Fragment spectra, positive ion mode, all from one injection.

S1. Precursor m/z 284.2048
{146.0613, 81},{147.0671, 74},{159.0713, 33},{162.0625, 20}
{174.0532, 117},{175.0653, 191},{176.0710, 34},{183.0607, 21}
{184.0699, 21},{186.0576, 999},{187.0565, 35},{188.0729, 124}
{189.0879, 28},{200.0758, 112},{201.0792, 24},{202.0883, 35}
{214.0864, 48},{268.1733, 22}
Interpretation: Ion formula probably C19H26NO+. A better scan would help confirm this. Some main peaks are unassigned, so the spectrum may be mixed. Eluted at 4.9 min.

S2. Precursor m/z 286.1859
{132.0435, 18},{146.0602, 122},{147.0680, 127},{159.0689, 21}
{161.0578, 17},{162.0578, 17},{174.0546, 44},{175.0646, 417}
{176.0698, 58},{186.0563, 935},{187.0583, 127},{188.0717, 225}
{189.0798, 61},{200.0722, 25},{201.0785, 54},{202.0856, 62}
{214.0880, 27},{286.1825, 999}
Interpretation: Probably not a sample metabolite as such: calcium adduct ion, CaC15H29NNa+. Eluted at 4.9 min.

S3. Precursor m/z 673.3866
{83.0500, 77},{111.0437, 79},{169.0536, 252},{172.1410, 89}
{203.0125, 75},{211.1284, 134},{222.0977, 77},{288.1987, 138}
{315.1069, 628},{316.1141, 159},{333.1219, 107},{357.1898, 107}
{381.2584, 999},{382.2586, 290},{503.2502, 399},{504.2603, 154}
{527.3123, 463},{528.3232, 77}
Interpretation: [M+Na]+ of C32H58O13; a weak lead is Rha-Rha-C10-C10, CCCCCCCC(CC(=O)O)OC(=O)CC(CCCCCCC)OC1OC(C)C(O)C(O)C1OC1OC(C)C(O)C(O)C1O or something close to it. Likely class: Fatty Acyls. Eluted at 4.9 min.
Candidates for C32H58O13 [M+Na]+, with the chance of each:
- Rha-Rha-C10-C10, CCCCCCCC(CC(=O)O)OC(=O)CC(CCCCCCC)OC1OC(C)C(O)C(O)C1OC1OC(C)C(O)C(O)C1O 63%
- CCCCCCCC(CC(=O)O)OC(=O)CC(CCCCCCC)OC1OC(C)C(O)C(OC2OC(C)C(O)C(O)C2O)C1O 6%
- CCCCCCCC(CC(=O)O)OC(=O)CC(CCCCCCC)OC1(OC2OC(C)C(O)C(O)C2O)COC(C)C(O)C1O 5%
- CCCCCC(C)C(CC(=O)O)OC(=O)CC(OC1OC(C)C(O)C(O)C1OC1OC(C)C(O)C(O)C1O)C(C)CCCCC 4%
- not listed 22%
Peaks:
- 527.3123 C24H47O12+
- 381.2584 C20H38NaO5+
- 211.1284 C10H20NaO3+
- 111.0437 C6H7O2+
- 83.0500 C5H7O+

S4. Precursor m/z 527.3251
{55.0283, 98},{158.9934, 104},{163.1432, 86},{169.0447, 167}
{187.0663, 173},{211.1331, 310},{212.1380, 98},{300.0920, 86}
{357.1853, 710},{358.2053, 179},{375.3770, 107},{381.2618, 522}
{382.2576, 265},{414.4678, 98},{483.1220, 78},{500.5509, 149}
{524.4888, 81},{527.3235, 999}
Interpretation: [M+Na]+ of C26H48O9; a weak lead is Rha-C10-C10, CCCCCCCC(CC(=O)O)OC(=O)CC(CCCCCCC)OC1OC(C)C(O)C(O)C1O or something close to it. A better scan would help confirm this. Eluted at 5.0 min.
Candidates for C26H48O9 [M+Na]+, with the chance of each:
- Rha-C10-C10, CCCCCCCC(CC(=O)O)OC(=O)CC(CCCCCCC)OC1OC(C)C(O)C(O)C1O 62%
- CCCCCCCCC(OC(=O)CC(CCCCCCC)OC1OC(C)C(O)C(O)C1O)C(=O)O 3%
- not listed 35%
Peaks:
- 527.3235 precursor
- 381.2618 C20H38NaO5+
- 357.1853 C16H30NaO7+
- 211.1331 C12H19O3+
- 158.9934 C5H3O6+

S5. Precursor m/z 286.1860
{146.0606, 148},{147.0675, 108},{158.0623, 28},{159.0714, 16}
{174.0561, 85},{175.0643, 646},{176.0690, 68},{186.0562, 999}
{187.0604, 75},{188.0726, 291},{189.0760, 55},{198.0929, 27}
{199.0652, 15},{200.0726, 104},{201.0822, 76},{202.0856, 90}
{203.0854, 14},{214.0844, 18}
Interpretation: Probably not a sample metabolite as such: calcium adduct ion, CaC17H28N+. Eluted at 5.0 min.

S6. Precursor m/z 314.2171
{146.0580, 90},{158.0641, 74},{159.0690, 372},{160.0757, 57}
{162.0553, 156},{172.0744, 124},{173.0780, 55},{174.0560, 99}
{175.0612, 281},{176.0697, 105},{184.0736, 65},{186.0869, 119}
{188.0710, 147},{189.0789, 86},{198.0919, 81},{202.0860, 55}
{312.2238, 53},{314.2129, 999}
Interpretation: Ion formula probably C20H28NO2+. Eluted at 5.0 min.
Candidates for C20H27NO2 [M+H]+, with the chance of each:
- 1-hydroxy-2-[(Z)-undec-4-enyl]quinolin-4-one, CCCCCCC=CCCCc1cc(=O)c2ccccc2n1O 7%
- 1-methoxy-3-methyl-2-[(E)-non-2-enyl]quinolin-4-one, CCCCCCC=CCc1c(C)c(=O)c2ccccc2n1OC 5%
- not listed 88%
Peaks:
- 314.2129 precursor
- 202.0860 C12H12NO2+
- 198.0919 C13H12NO+
- 188.0710 C11H10NO2+
- 184.0736 C12H10NO+
- 176.0697 C10H10NO2+
- 174.0560 C10H8NO2+
- 172.0744 C11H10NO+
- 162.0553 C9H8NO2+
- 160.0757 C10H10NO+

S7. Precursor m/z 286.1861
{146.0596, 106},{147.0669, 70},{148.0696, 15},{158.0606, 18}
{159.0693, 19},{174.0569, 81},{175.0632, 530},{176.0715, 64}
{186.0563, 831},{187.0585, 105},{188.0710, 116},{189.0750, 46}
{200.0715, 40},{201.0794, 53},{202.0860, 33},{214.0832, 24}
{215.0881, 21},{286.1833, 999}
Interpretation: Probably not a sample metabolite as such: calcium adduct ion, CaC15H29NNa+. Eluted at 5.0 min.

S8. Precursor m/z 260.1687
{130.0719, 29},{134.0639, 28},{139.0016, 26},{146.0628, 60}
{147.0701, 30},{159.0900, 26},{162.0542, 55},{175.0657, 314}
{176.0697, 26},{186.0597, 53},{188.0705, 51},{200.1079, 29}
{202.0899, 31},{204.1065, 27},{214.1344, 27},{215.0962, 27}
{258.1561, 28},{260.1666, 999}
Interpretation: Probably not a sample metabolite as such: calcium adduct ion, CaC15H26N+. A better scan would help confirm this. Eluted at 5.0 min.

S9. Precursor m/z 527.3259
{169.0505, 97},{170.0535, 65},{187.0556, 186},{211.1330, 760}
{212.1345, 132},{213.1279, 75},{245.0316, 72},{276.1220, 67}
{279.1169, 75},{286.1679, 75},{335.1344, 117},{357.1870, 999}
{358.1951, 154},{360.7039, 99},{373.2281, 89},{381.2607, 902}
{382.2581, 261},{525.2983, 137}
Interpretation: [M+Na]+ of C26H48O9; probably Rha-C10-C10, CCCCCCCC(CC(=O)O)OC(=O)CC(CCCCCCC)OC1OC(C)C(O)C(O)C1O or a near isomer. Likely class: Fatty Acyls. Eluted at 5.1 min.
Candidates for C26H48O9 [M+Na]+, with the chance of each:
- Rha-C10-C10, CCCCCCCC(CC(=O)O)OC(=O)CC(CCCCCCC)OC1OC(C)C(O)C(O)C1O 79%
- not listed 21%
Peaks:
- 381.2607 C20H38NaO5+
- 213.1279 C15H17O+
- 211.1330 C12H19O3+
- 169.0505 C8H9O4+

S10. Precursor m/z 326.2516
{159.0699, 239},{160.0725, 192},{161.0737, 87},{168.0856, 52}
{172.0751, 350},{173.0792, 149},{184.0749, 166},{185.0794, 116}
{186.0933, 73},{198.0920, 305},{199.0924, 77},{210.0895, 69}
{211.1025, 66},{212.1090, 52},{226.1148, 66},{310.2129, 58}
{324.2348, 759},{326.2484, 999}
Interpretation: Ion formula probably C22H32NO+. Eluted at 5.1 min.

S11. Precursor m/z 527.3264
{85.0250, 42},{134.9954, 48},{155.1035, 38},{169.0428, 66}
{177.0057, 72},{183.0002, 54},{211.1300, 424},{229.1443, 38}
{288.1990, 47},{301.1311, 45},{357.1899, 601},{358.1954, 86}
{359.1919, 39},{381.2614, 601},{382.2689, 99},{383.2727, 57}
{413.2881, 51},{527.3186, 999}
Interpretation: [M+Na]+ of C26H48O9; a weak lead is Rha-C10-C10, CCCCCCCC(CC(=O)O)OC(=O)CC(CCCCCCC)OC1OC(C)C(O)C(O)C1O or something close to it. A better scan would help confirm this. Eluted at 5.1 min.
Candidates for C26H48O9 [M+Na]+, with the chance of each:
- Rha-C10-C10, CCCCCCCC(CC(=O)O)OC(=O)CC(CCCCCCC)OC1OC(C)C(O)C(O)C1O 56%
- CCCCCCCCC(OC(=O)CC(CCCCCCC)OC1OC(C)C(O)C(O)C1O)C(=O)O 3%
- not listed 41%
Peaks:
- 527.3186 precursor
- 383.2727 C20H40NaO5+
- 381.2614 C20H38NaO5+
- 301.1311 C14H21O7+
- 229.1443 C12H21O4+
- 211.1300 C10H20NaO3+
- 155.1035 C7H16NaO2+
- 85.0250 C2H6NaO2+

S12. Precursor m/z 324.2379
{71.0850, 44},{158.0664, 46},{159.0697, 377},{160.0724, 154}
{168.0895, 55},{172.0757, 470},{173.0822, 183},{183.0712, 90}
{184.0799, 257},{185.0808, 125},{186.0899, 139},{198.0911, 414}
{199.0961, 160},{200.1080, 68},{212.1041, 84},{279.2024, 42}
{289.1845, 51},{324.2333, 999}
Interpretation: The ion is C22H30NO+. Eluted at 5.1 min.

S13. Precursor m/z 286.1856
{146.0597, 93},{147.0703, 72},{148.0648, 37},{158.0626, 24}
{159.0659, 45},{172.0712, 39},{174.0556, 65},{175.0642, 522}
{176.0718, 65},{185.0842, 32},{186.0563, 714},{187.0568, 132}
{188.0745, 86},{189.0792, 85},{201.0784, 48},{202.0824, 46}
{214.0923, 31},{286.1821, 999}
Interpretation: Probably not a sample metabolite as such: calcium adduct ion, CaC15H29NNa+. Eluted at 5.1 min.

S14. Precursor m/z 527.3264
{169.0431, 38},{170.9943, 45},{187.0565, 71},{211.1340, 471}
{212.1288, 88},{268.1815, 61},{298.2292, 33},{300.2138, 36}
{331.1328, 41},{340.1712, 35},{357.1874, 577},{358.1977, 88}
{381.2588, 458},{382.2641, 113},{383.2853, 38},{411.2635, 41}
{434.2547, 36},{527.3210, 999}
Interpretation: [M+Na]+ of C26H48O9; probably Rha-C10-C10, CCCCCCCC(CC(=O)O)OC(=O)CC(CCCCCCC)OC1OC(C)C(O)C(O)C1O or a near isomer. Likely class: Fatty Acyls. Eluted at 5.1 min.
Candidates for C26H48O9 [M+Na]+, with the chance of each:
- Rha-C10-C10, CCCCCCCC(CC(=O)O)OC(=O)CC(CCCCCCC)OC1OC(C)C(O)C(O)C1O 78%
- not listed 22%
Peaks:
- 527.3210 precursor
- 411.2635 C19H39O9+
- 381.2588 C20H38NaO5+
- 331.1328 C13H24NaO8+
- 211.1340 C12H19O3+
- 187.0565 C6H12NaO5+

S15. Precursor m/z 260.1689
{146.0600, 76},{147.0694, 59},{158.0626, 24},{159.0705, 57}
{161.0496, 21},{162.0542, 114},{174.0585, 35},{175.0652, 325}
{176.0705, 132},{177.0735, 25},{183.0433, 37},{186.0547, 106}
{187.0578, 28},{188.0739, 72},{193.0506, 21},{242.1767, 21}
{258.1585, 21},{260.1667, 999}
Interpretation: Ion formula probably C16H22NO2+. Eluted at 5.2 min.

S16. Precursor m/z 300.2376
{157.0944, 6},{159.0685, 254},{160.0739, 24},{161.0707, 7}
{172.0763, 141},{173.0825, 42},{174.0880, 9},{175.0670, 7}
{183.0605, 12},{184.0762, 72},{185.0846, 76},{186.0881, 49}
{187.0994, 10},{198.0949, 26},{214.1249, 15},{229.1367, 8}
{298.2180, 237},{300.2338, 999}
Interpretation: [M+H]+ of C20H29NO; probably 2-Undecyl-4(1H)-quinolinone, CCCCCCCCCCCc1cc(=O)c2ccccc2[nH]1 or a near isomer. Eluted at 5.2 min.

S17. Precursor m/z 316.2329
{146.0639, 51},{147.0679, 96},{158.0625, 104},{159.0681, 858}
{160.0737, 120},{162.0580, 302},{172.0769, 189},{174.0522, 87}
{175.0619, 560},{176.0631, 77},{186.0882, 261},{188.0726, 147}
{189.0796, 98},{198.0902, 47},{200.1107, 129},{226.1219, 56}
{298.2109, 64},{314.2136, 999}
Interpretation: Likely formula C20H29NO2 ([M+H]+, ion C20H30NO2+). Eluted at 5.2 min.

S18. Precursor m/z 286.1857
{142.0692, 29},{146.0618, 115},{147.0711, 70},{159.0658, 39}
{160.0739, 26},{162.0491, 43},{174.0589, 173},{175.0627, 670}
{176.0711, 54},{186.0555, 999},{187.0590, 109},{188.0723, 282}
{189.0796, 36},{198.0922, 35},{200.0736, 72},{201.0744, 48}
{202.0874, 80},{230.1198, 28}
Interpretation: Probably not a sample metabolite as such: calcium adduct ion, CaC15H29NNa+. Eluted at 5.2 min.

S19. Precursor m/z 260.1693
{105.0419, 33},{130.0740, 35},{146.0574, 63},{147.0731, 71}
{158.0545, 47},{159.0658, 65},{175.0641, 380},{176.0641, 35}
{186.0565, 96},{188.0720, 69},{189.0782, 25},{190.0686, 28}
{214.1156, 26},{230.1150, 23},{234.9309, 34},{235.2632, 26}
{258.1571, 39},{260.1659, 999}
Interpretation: Probably not a sample metabolite as such: calcium adduct ion, CaC15H26N+. A better scan would help confirm this. Eluted at 5.2 min.

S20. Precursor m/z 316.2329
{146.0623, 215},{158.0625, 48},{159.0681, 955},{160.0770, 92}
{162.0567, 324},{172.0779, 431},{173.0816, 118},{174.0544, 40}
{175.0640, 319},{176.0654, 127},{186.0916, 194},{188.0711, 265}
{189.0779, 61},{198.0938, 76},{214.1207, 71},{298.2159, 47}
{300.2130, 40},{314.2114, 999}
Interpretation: Ion formula probably C20H30NO2+. Eluted at 5.2 min.
Peaks:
- 298.2159 C20H28NO+ (loss of H2O)
- 214.1207 C14H16NO+
- 188.0711 C11H10NO2+
- 186.0916 C12H12NO+
- 174.0544 C10H8NO2+
- 162.0567 C9H8NO2+
- 160.0770 C10H10NO+

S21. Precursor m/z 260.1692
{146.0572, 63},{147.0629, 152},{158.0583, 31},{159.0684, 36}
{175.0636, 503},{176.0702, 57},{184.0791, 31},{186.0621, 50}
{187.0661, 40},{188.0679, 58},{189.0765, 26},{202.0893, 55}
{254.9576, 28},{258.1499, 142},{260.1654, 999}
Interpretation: Likely formula C16H21NO2 ([M+H]+, ion C16H22NO2+). Eluted at 5.2 min.
Candidates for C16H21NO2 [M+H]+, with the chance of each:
- 2-heptyl-3-hydroxy-4(1H)-Quinolone, CCCCCCCc1nc2ccccc2c(O)c1O 25%
- not listed 75%
Peaks:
- 260.1654 precursor
- 176.0702 C10H10NO2+ (loss of C6H12)
- 158.0583 C10H8NO+

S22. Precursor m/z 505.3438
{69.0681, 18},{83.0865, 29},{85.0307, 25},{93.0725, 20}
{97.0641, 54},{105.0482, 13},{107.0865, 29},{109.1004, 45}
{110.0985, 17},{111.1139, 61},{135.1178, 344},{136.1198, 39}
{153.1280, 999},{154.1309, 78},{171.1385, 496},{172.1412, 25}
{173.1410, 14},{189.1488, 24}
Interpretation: [M+H]+ of C26H48O9; probably Rha-C10-C10, CCCCCCCC(CC(=O)O)OC(=O)CC(CCCCCCC)OC1OC(C)C(O)C(O)C1O or a near isomer. Likely class: Fatty Acyls. Eluted at 5.3 min.
Candidates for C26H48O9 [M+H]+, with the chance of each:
- Rha-C10-C10, CCCCCCCC(CC(=O)O)OC(=O)CC(CCCCCCC)OC1OC(C)C(O)C(O)C1O 80%
- not listed 20%
Peaks:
- 171.1385 C10H19O2+
- 153.1280 C10H17O+
- 135.1178 C10H15+
- 109.1004 C8H13+
- 97.0641 C6H9O+

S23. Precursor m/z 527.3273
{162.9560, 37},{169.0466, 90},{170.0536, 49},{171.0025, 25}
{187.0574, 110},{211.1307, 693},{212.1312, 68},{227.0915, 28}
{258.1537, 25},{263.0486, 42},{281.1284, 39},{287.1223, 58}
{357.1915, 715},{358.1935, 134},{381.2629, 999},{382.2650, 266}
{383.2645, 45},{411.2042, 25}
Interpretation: [M+Na]+ of C26H48O9; probably Rha-C10-C10, CCCCCCCC(CC(=O)O)OC(=O)CC(CCCCCCC)OC1OC(C)C(O)C(O)C1O or a near isomer. Likely class: Fatty Acyls. Eluted at 5.3 min.
Candidates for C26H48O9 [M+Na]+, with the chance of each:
- Rha-C10-C10, CCCCCCCC(CC(=O)O)OC(=O)CC(CCCCCCC)OC1OC(C)C(O)C(O)C1O 80%
- not listed 20%
Peaks:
- 187.0574 C6H12NaO5+
- 169.0466 C6H10NaO4+

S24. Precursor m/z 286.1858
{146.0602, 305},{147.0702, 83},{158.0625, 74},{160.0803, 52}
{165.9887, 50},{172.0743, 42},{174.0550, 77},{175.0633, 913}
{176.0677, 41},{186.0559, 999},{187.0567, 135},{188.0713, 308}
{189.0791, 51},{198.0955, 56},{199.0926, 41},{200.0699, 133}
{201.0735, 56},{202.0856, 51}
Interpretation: Probably not a sample metabolite as such: calcium adduct ion, CaC15H29NNa+. Eluted at 5.3 min.

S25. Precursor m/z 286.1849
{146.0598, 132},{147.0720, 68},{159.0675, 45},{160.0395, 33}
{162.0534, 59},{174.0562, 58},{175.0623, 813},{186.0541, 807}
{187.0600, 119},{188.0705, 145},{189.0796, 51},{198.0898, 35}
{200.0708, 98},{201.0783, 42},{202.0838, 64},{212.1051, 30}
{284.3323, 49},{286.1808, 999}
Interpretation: Probably not a sample metabolite as such: calcium adduct ion, CaC17H28N+. Eluted at 5.3 min.

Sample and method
Sample origin: Pseudomonas aeruginosa
Instrument: microTOF LC
Genotype: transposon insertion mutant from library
Extract: ethyl acetate/methanol
Strain: PA14
Study: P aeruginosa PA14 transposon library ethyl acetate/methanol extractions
Tags: proteomics
Repository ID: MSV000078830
